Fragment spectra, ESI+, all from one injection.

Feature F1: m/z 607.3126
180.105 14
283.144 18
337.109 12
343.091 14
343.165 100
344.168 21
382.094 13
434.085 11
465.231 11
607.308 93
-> Tentative composition C33H43N4O7+. (p = 0.59). Eluted at 3.2 min.
Peak formulas, by exact mass: m/z 283.144 C17H19N2O2+ | m/z 337.109 C20H17O5+ | m/z 343.091 C17H15N2O6+ | m/z 343.165 C19H23N2O4+ | m/z 382.094 C20H16NO7+ | m/z 607.308 C33H43N4O7+ (precursor)

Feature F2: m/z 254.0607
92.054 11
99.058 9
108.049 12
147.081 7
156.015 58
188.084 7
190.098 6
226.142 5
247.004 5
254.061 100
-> C10H12N3O3S+; most likely C10H11N3O3S as [M+H]+. No structure assigned. Eluted at 2.7 min.

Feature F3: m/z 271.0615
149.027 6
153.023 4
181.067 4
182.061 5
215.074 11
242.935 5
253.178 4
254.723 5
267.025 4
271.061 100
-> Tentative composition C15H11O5+. This scan alone may not settle the call. Eluted at 3.8 min.

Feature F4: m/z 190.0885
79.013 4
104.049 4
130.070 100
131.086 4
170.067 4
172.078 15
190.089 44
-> Tentative composition C8H16NO2S+. This scan alone may not settle the call. (p = 0.69). Eluted at 3.4 min.
Peak formulas, by exact mass: m/z 104.049 C7H6N+ (loss of CH10O2S) | m/z 130.070 C6H12NS+ (loss of C2H4O2) | m/z 190.089 C8H16NO2S+ (precursor)

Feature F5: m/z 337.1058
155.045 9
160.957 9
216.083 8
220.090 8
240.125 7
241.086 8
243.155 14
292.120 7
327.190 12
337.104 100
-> The ion is C18H18NaO5+. Another ion of the same compound would help confirm this. Eluted at 1.2 min.

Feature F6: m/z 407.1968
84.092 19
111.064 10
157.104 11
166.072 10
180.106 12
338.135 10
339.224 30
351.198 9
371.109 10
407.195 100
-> Tentative composition C22H28N2NaO4+. Another ion of the same compound would help confirm this. Eluted at 3.0 min.

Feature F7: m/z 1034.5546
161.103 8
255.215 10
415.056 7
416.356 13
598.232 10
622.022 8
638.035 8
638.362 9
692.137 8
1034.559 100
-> [M+H]+ of C50H83NO21: Tomatine, CC1CCC2(NC1)OC1CC3C4CCC5CC(OC6OC(CO)C(OC7OC(CO)C(O)C(OC8OCC(O)C(O)C8O)C7OC7OC(CO)C(O)C(O)C7O)C(O)C6O)CCC5(C)C4CCC3(C)C1C2C, or an isomer much like it. Eluted at 3.5 min.

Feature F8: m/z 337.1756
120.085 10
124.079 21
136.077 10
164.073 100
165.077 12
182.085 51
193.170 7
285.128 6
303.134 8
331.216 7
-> Tentative composition C17H25N2O5+. This scan alone may not settle the call. Eluted at 3.1 min.

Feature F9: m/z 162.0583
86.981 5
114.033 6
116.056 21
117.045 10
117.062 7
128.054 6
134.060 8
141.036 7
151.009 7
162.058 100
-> Tentative composition C6H12NO2S+. Eluted at 1.5 min.

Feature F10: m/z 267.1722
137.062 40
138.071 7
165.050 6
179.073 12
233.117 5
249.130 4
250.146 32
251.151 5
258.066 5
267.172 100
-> Tentative composition C14H23N2O3+. This scan alone may not settle the call. Eluted at 0.9 min.

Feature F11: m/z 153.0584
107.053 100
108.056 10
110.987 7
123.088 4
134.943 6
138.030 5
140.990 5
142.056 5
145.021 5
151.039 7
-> Formula candidates: C5H13O3S+ (score 0.24, explains 30%). Neutral losses: CH2O2 to 107.053. Eluted at 1.4 min.

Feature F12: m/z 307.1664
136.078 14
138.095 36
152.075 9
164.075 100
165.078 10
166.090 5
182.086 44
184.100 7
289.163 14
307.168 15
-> Tentative composition C16H23N2O4+. This scan alone may not settle the call. Some main peaks are unassigned, so the spectrum may be mixed. Eluted at 2.8 min.

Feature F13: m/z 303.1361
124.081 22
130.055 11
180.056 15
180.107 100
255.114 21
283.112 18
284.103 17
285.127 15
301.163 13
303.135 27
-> Tentative composition C16H19N2O4+. This scan alone may not settle the call. Some main peaks are unassigned, so the spectrum may be mixed. Eluted at 3.2 min.

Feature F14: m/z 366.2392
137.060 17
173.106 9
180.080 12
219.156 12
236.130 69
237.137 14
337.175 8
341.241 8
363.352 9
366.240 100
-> C19H32N3O4+; most likely C19H31N3O4 as [M+H]+. No structure assigned. Likely class: Phenols. This scan alone may not settle the call. (p = 0.89). Eluted at 1.9 min.
Peak formulas, by exact mass: m/z 137.060 C8H9O2+ | m/z 173.106 C11H13N2+ | m/z 180.080 C13H10N+ | m/z 236.130 C13H18NO3+ | m/z 366.240 C19H32N3O4+ (precursor)
Ranked candidates for C19H31N3O4 [M+H]+: COc1cc(CCC(=O)NCCCNCCCCNC(C)=O)ccc1O (in silico): 18% | none of these: 82%

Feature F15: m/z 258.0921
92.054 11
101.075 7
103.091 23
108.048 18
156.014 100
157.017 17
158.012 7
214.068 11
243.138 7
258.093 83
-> Tentative composition C10H16N3O3S+. This scan alone may not settle the call. Some main peaks are unassigned, so the spectrum may be mixed. Eluted at 0.6 min.

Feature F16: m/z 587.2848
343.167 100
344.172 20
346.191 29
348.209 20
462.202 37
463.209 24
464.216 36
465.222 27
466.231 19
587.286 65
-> C33H39N4O6+; most likely C33H38N4O6 as [M+H]+. No structure assigned. (p = 0.89). Eluted at 4.2 min.
Peak formulas, by exact mass: m/z 346.191 C22H24N3O+ | m/z 348.209 C22H26N3O+ | m/z 462.202 C26H28N3O5+ | m/z 463.209 C28H31O6+ | m/z 464.216 C26H30N3O5+ | m/z 466.231 C26H32N3O5+ | m/z 587.286 C33H39N4O6+ (precursor)
Ranked candidates for C33H38N4O6 [M+H]+: C=CC1=C(C)C(Cc2[nH]c(C=c3[nH]c(=CC4=NC(=O)C(C)C4=CC)c(C)c3CCC(=O)O)c(CCC(=O)O)c2C)NC1=O: 45% | none of these: 55%

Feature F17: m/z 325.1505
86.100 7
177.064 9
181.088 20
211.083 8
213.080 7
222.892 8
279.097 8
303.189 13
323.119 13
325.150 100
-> Tentative composition C14H21N4O5+. This scan alone may not settle the call. Eluted at 1.9 min.

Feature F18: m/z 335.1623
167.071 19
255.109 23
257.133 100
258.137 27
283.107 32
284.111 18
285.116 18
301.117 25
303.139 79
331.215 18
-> Tentative composition C17H23N2O5+. This scan alone may not settle the call. Some main peaks are unassigned, so the spectrum may be mixed. Eluted at 3.3 min.

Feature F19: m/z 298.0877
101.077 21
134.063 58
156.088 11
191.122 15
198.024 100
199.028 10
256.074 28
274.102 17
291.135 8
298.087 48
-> Tentative composition C12H16N3O4S+. This scan alone may not settle the call. (p = 0.68). Eluted at 1.7 min.
Peak formulas, by exact mass: m/z 134.063 C5H12NOS+ | m/z 256.074 C10H14N3O3S+ (loss of C2H2O) | m/z 298.087 C12H16N3O4S+ (precursor)

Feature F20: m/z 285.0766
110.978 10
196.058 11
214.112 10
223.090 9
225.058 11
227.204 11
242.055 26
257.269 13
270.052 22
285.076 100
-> Tentative composition C16H13O5+. Eluted at 3.4 min.

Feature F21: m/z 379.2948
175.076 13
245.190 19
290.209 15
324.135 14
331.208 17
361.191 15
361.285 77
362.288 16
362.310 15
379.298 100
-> Tentative composition C22H39N2O3+. This scan alone may not settle the call. Eluted at 4.2 min.

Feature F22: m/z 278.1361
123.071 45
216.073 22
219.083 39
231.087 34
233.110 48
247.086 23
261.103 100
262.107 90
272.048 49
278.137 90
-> Tentative composition C13H21NNaO4+. Another ion of the same compound would help confirm this. Eluted at 0.9 min.

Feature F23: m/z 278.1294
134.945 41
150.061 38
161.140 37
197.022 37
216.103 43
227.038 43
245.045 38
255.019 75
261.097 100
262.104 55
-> No confident match or formula. Eluted at 1.3 min.

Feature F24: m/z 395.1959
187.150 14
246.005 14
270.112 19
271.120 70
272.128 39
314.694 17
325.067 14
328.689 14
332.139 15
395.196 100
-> Tentative composition C23H27N2O4+. Eluted at 3.0 min.

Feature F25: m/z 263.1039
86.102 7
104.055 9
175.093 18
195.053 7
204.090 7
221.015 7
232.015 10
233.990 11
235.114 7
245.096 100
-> Tentative composition C13H15N2O4+. This scan alone may not settle the call. Eluted at 1.7 min.

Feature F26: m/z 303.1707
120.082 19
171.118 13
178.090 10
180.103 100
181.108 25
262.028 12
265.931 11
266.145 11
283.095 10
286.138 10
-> C17H23N2O3+; most likely C17H22N2O3 as [M+H]+. No structure assigned. (p = 0.82). Eluted at 2.6 min.
Peak formulas, by exact mass: m/z 120.082 C8H10N+ | m/z 180.103 C10H14NO2+

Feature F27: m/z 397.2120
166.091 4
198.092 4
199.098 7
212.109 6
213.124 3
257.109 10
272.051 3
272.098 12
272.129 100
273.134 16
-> C23H29N2O4+; most likely C23H28N2O4 as [M+H]+. No structure assigned. (p = 0.80). Eluted at 3.8 min.
Peak formulas, by exact mass: m/z 198.092 C13H12NO+ | m/z 199.098 C10H15O4+ | m/z 212.109 C14H14NO+ | m/z 272.129 C16H18NO3+

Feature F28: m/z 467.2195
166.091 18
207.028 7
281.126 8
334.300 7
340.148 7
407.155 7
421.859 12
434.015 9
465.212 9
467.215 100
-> Tentative composition C24H32N2NaO6+. Another ion of the same compound would help confirm this. Eluted at 3.1 min.

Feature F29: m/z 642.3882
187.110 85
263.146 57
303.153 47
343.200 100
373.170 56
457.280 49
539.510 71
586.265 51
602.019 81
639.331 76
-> Tentative composition C29H52N7O9+. This scan alone may not settle the call. Eluted at 2.8 min.

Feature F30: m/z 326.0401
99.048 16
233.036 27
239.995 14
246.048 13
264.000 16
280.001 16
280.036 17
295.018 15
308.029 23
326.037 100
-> Tentative composition C11H12N5O3S2+. This scan alone may not settle the call. Eluted at 1.6 min.

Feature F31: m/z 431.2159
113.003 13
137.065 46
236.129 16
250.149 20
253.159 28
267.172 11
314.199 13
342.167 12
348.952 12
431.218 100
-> Tentative composition C23H31N2O6+. This scan alone may not settle the call. Eluted at 2.8 min.

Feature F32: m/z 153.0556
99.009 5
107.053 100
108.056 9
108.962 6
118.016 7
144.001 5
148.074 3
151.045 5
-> Tentative composition C8H9O3+. This scan alone may not settle the call. Eluted at 1.4 min.

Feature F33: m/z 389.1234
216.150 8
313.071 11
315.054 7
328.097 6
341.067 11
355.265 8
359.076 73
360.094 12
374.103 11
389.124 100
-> C20H21O8+; most likely C20H20O8 as [M+H]+. No structure assigned. Likely class: Flavonoids. (p = 0.87). Eluted at 4.1 min.
Peak formulas, by exact mass: m/z 313.071 C17H13O6+ (loss of C3H8O2) | m/z 341.067 C18H13O7+ (loss of C2H8O) | m/z 359.076 C18H15O8+ (loss of C2H6) | m/z 389.124 C20H21O8+ (precursor)

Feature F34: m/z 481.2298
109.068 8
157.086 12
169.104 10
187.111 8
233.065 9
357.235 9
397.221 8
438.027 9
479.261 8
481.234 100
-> Tentative composition C25H34N2NaO6+. Another ion of the same compound would help confirm this. Eluted at 3.3 min.

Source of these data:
Sample origin: Homo sapiens
Instrument: impact
Clinical group: healthy
Method: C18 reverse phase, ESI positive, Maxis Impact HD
Time: day 2
Material: feces
Extract: ethanol-water (9:1)
Dataset: Malawi Legume Study
